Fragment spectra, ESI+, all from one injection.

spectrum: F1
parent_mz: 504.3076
363.2871[100] "C23H39O3+"
364.2920[33]
104.1100[17]
184.0769[16]
93.0746[10]
133.1053[7]
125.0036[7]
289.2501[5]
332.2952[5] "C22H38NO+"
163.1538[5]
145.1017[4] "C11H13+"
365.2956[4]
361.2685[4]
86.0989[4]
109.1040[4]
191.1828[4]
181.0286[3]
333.3048[3]
161.1366[3]
119.0889[3]
200.1642[3]
282.2824[3]
Result: The ion is C25H47NO7P+. This scan alone may not settle the call. Confidence 0.95. Elutes at 397 s.

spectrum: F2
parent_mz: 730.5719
339.2880[100] "C21H39O3+"
340.2928[31]
184.0764[30]
337.2769[14] "C24H35N+•"
318.2972[12]
121.1042[12]
265.2490[11]
589.5668[10] "C36H78O3P+"
392.2859[10]
591.5643[9]
135.1258[9]
357.2382[8] "C16H38O6P+"
310.2821[7]
341.2933[7]
308.2941[7] "C20H38NO+"
228.9852[7]
313.2123[6] "C14H34O5P+"
289.2925[6]
508.3437[6]
105.0762[6]
497.1943[6]
390.2851[6]
Result: Likely formula C41H80NO7P ([M+H]+, ion C41H81NO7P+). Confidence 0.81. Elutes at 381 s.

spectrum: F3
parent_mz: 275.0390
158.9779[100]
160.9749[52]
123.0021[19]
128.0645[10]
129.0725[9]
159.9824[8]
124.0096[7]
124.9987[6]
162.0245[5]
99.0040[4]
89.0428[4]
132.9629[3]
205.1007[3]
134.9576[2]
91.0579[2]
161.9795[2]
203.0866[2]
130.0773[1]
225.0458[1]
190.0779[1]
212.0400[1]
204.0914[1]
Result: Ion formula probably C16H13Cl2+. This scan alone may not settle the call. Much of the strong signal is not assigned to this ion. Elutes at 295 s.

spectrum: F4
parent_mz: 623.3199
363.2876[100] "C23H39O3+"
364.2926[24]
107.0871[11]
159.1227[9]
558.0155[8]
288.3008[8]
109.1027[7]
270.2797[7]
267.9972[7]
95.0903[6]
169.1028[6]
475.9899[6]
481.2245[6]
357.2262[6] "C19H33O6+"
119.0856[6] "C9H11+"
79.0613[5]
155.0117[5]
147.1168[5] "C11H15+"
191.1480[5]
558.0610[5]
176.1516[5]
534.7447[5]
Result: Tentatively the lipid LPI 20:3 (C29H51O12P, [M+H]+). This scan alone may not settle the call. Confidence 0.54. Elutes at 383 s.

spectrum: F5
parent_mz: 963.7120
482.3584[100] "C24H53NO6P+"
483.3604[28]
963.7145[16] "C48H105N2O12P2+ (precursor)"
104.1095[6]
480.3097[6]
522.3537[5]
484.3619[5]
339.2885[4]
481.3141[3]
438.2935[3]
184.0730[2]
523.3495[2]
389.3032[2]
524.3606[1]
585.4549[1]
340.2864[1]
440.3186[1]
Result: Ion formula probably C48H105N2O12P2+. This ion alone may not settle the call. Confidence 0.78. Elutes at 411 s.

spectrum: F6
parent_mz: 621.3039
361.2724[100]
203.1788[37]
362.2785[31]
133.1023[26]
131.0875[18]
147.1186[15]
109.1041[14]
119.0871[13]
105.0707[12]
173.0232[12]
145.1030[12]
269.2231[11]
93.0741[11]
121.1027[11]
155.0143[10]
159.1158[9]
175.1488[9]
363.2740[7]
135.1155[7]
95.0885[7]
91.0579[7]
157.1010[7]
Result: The ion is C29H50O12P+. This scan alone may not settle the call. Elutes at 372 s.

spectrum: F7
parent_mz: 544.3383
184.0737[100] "C5H15NO4P+"
483.2433[14]
185.0792[12]
104.1088[9]
544.3428[8] "C28H51NO7P+ (precursor)"
86.1001[5]
146.9865[5]
125.0027[4]
258.1103[3]
113.0959[3]
484.2497[3]
485.2559[3]
123.1218[3]
404.4909[2]
337.2739[2]
245.2235[2]
363.2846[2]
526.3225[2]
485.8892[2]
282.1181[2]
297.2154[2]
95.0856[2]
Result: Likely formula C28H50NO7P ([M+H]+, ion C28H51NO7P+). This scan alone may not settle the call. Confidence 0.83. Elutes at 390 s.

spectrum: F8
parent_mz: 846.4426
437.1914[100] "C33H25O+"
415.2123[84] "C24H31O6+"
281.1399[20] "C18H19NO2+•"
119.0872[17]
135.0840[16]
184.0731[10] "C9H12O4+•"
657.2970[9]
747.4244[9]
129.1053[9]
416.2142[9]
119.1328[9]
843.5919[8]
843.8784[8]
107.0876[7]
136.0877[7]
358.8769[7]
484.3228[7]
807.0879[7]
339.2829[7]
753.7056[7]
120.0850[6]
520.7800[6]
Result: Tentatively Austinoneol, C=C1C2(C)CC3=C(C)C4(C=CC(=O)OC4(C)C)CCC3(C)C1(C(=O)OC)C(=O)C2O or a related isomer (C24H30O6, [2M+NH4]+). This ion alone may not settle the call. Confidence 0.50. Elutes at 360 s.

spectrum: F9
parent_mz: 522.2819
337.2723[100] "C21H37O3+"
338.2760[16]
184.0741[14]
350.2691[6] "C21H36NO3+"
161.1359[6]
95.0892[4]
263.2362[4]
173.0238[4]
98.9824[3]
189.1727[3]
339.2845[3]
109.1037[3]
137.1334[3]
165.1649[2]
111.1217[2]
81.0724[2]
106.0546[2]
165.1288[2]
107.0899[2]
337.3565[2]
135.1156[2]
91.0565[2]
Result: The ion is C24H45NO9P+. This scan alone may not settle the call. Confidence 0.94. Elutes at 379 s.

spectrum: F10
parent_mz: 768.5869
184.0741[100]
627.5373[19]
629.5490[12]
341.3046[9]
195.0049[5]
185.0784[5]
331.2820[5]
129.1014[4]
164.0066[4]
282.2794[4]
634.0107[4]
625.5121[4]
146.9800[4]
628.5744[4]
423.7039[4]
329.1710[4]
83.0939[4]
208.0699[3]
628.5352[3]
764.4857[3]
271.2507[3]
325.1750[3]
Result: Ion formula probably C44H83NO7P+. Elutes at 389 s.

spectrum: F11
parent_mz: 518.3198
313.2716[100] "C19H37O3+"
184.0745[86] "C12H10NO+"
146.9818[59] "C2H5NaO4P+"
459.2456[33] "C21H41NaO7P+ (C3H9N lost)"
314.2717[28]
283.2797[18]
282.2812[16]
518.3270[15]
164.9895[12]
104.1091[10]
137.0933[9] "C7H14NaO+"
460.2461[9]
110.0796[8]
110.0234[8] "C5H4NO2+"
196.0127[6]
333.1450[6]
450.2944[5]
502.3175[5]
279.0329[5]
120.0812[5] "C8H10N+"
183.2098[5] "C13H27+"
428.2684[5]
Result: Tentatively the lipid LPC 16:0 (C24H50NO7P, [M+Na]+). Confidence 0.67. Elutes at 397 s.

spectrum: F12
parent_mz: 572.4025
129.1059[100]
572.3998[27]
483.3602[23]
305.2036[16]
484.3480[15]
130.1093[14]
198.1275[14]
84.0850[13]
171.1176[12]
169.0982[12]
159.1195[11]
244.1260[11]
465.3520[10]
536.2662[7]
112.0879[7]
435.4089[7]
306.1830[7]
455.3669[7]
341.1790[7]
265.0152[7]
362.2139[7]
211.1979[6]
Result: The ion is C28H54N5O7+. This scan alone may not settle the call. Elutes at 342 s.

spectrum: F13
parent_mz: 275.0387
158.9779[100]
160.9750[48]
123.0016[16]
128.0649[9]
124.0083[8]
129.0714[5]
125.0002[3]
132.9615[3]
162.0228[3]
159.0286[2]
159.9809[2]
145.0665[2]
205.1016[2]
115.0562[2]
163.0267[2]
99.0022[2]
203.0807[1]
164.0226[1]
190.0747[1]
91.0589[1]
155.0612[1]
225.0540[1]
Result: Ion formula probably C16H13Cl2+. This scan alone may not settle the call. Much of the strong signal is not assigned to this ion. Elutes at 292 s.

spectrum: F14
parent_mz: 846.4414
415.2098[100] "C24H31O6+"
437.1907[46] "C33H25O+"
119.0880[40]
416.2144[26]
281.1376[18] "C15H21O5+"
135.0832[12]
432.2296[4]
282.1443[3]
120.0908[3]
417.2160[3]
147.0667[3]
129.0594[3]
295.1197[2]
433.2400[1]
438.1900[1]
107.0873[1]
136.0858[1]
Result: Ion formula probably C48H64NO12+. This ion alone may not settle the call. Confidence 0.71. Elutes at 365 s.

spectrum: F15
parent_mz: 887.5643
627.5298[100] "C41H71O4+"
628.5344[62]
629.5453[39] "C41H73O4+"
341.2986[28]
332.1516[15] "C19H25O3P+•"
630.5574[12] "C41H74O4+•"
607.3138[11]
876.2672[10]
797.6224[10]
301.2930[10]
626.5947[10]
851.7958[9]
300.2817[9]
287.2394[9]
885.5400[9]
283.0381[9]
342.3159[9]
631.5563[9]
869.7269[9]
339.2898[8] "C21H39O3+"
821.9203[8]
86.1074[8]
Result: Probably PI 38:4, C47H83O13P, as [M+H]+. Confidence 0.75. Elutes at 399 s.

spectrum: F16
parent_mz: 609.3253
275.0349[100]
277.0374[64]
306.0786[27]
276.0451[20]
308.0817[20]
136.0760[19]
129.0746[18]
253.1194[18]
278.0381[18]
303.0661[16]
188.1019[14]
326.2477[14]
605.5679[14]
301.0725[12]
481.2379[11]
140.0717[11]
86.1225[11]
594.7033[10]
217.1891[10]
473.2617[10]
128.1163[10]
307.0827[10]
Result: By mass alone: 136.0760 C8H10NO+. Possible markers: 136.0760 (tyrosine immonium). Formula: undetermined. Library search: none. Elutes at 311 s.

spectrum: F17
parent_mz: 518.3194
146.9830[100] "C4H4O4P+"
313.2746[80] "C19H37O3+"
184.0742[76] "C12H10NO+"
459.2436[67]
460.2459[23]
283.2858[21]
282.2780[16] "C18H36NO+"
164.9946[14]
314.2768[14]
335.2549[13] "C19H36NaO3+"
86.1024[12]
147.9891[12]
203.0500[9]
97.1077[8]
252.2735[8]
275.2602[7]
103.0763[7]
109.1046[7]
414.7811[7]
95.0910[7]
181.1063[7]
264.2556[7]
Result: Tentatively the lipid LPC 16:0 (C24H50NO7P, [M+Na]+). Confidence 0.66. Elutes at 396 s.

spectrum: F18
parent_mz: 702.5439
184.0735[100] "C5H15NO4P+"
339.2917[82] "C24H37N+•"
288.2870[54]
337.2764[18] "C24H35N+•"
364.2629[17] "C25H34NO+"
270.2851[14]
563.5375[13] "C37H71O3+"
562.5272[11]
340.2951[9]
419.2582[8]
565.5322[7]
184.1031[7]
300.2915[6]
561.5322[6] "C34H74O3P+"
289.2898[6]
365.2586[6]
313.2769[6]
697.3682[6]
467.3106[6] "C23H48O7P+"
217.1341[5]
286.9975[5]
299.1697[5]
Result: Ion formula probably C39H77NO7P+. Likely class: Glycerophospholipids. This scan alone may not settle the call. Confidence 0.87. Elutes at 383 s.

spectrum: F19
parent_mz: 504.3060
363.2867[100] "C23H39O3+"
104.1095[22]
184.0755[18] "C12H10NO+"
364.2922[17]
95.0887[14]
121.1047[13]
135.1200[9]
93.0715[7]
81.0731[7]
125.0038[7]
91.0568[6]
131.0887[6]
332.2927[6] "C22H38NO+"
109.1021[5]
282.2809[5]
159.1216[5]
163.1530[5]
173.1338[5]
365.2870[5]
119.0856[4] "C9H11+"
80.0618[4]
145.1046[4]
Result: The ion is C25H47NO7P+. Likely class: Glycerophospholipids. This scan alone may not settle the call. Confidence 0.96. Elutes at 397 s.

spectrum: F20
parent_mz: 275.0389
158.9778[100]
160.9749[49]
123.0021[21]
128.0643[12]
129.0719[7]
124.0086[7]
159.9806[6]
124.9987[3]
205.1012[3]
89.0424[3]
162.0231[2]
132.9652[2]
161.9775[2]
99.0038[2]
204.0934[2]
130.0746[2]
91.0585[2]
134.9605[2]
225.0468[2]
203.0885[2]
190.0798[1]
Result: Ion formula probably C16H13Cl2+. This scan alone may not settle the call. Elutes at 296 s.

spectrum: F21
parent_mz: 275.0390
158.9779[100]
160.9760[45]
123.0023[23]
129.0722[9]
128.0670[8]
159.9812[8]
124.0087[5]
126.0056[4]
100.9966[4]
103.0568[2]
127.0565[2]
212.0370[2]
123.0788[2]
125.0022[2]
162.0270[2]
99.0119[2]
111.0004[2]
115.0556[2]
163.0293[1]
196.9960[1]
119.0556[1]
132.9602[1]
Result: Ion formula probably C16H13Cl2+. This scan alone may not settle the call. Much of the strong signal is not assigned to this ion. Elutes at 290 s.

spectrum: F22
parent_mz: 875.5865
438.2953[100] "C21H45NO6P+"
439.2993[22]
420.2852[11] "C21H43NO5P+"
266.2821[8] "C18H36N+"
284.2946[7] "C18H38NO+"
440.3051[5]
364.2584[2]
155.0133[2]
395.2536[2]
421.2866[2]
285.2962[2]
267.2863[1]
441.3062[1]
Result: Tentatively the lipid LPE O-16:1 (C21H44NO6P, [2M+H]+). This ion alone may not settle the call. Confidence 0.55. Elutes at 413 s.

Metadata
Sample origin: Homo sapiens
Acquired on: maXis
Study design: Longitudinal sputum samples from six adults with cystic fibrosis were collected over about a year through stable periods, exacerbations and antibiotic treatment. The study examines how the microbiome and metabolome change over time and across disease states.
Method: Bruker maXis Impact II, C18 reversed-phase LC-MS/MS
Clinical group: cystic fibrosis
Extract: ethyl acetate and methanol
Material: sputum
Title: Longitudinal CF Sputum Samples
MassIVE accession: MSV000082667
